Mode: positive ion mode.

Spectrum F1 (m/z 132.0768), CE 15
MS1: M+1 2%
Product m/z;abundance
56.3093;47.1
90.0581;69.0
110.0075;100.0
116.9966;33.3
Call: Ion formula probably C4H10N3O2+. Some main peaks are unassigned, so the spectrum may be mixed. It comes off at 0.8 min.

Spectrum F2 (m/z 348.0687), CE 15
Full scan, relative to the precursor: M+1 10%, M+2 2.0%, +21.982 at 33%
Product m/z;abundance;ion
86.0956;6.3;C5H12N+
97.0270;3.9;
98.9744;3.4;
119.0358;8.0;C5H3N4+
128.0728;4.1;
136.0617;100.0;
137.0645;14.7;
145.9659;4.4;
169.0376;3.8;
285.1283;4.4;
288.0847;5.9;
288.6965;3.5;
289.0891;3.4;
306.1309;4.7;
Call: Tentatively adenosine 5'-monophosphate, Nc1ncnc2c1ncn2C1OC(COP(=O)(O)O)C(O)C1O or a related isomer (C10H14N5O7P, [M+H]+). Confidence 0.56. It comes off at 0.9 min.
Candidates for C10H14N5O7P [M+H]+, with the chance of each: adenosine 5'-monophosphate, Nc1ncnc2c1ncn2C1OC(COP(=O)(O)O)C(O)C1O, p=0.09 | N=c1ncn(C2OC(COP(=O)(O)O)C(O)C2O)c2nc[nH]c12, p=0.04 | 2'-Adenylic acid, Nc1ncnc2c1ncn2C1OC(CO)C(O)C1OP(=O)(O)O, p=0.04 | 7-(5-O-phosphono-ribofuranosyl)-7H-purin-2-amine, N=c1nc2ncn(C3OC(COP(=O)(O)O)C(O)C3O)c2c[nH]1, p=0.04 | something else, p=0.79

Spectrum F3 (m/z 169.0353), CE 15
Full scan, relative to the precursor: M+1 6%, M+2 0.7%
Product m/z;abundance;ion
69.0097;19.2;
83.9161;11.3;
96.0204;28.6;
98.0348;15.5;C3H4N3O+ (C2HNO2 lost)
116.0493;8.2;
123.0557;7.3;
124.0128;30.8;
126.0313;37.1;
127.0328;7.6;
136.0409;12.5;
141.0413;100.0;C4H5N4O2+ (CO lost)
152.0090;66.5;
153.0088;14.0;
169.0374;30.2;precursor
Call: Tentatively Uric acid, O=c1[nH]c(=O)c2[nH]c(O)nc2[nH]1 (C5H4N4O3, [M+H]+). A better scan would help confirm this. Confidence 0.61. It comes off at 0.9 min.
Candidates for C5H4N4O3 [M+H]+, with the chance of each: Uric acid, O=c1[nH]c(=O)c2[nH]c(O)nc2[nH]1, p=0.61 | 7-oxido-3,7-dihydropurin-7-ium-2,6-dione, O=c1[nH]c2c(c(=O)[nH]1)[NH+]([O-])C=N2, p=0.05 | 9-hydroxy-3H-purine-2,6-dione, O=c1[nH]c(=O)c2ncn(O)c2[nH]1, p=0.04 | something else, p=0.30

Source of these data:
MS platform: Waters SYNAPT G2-S
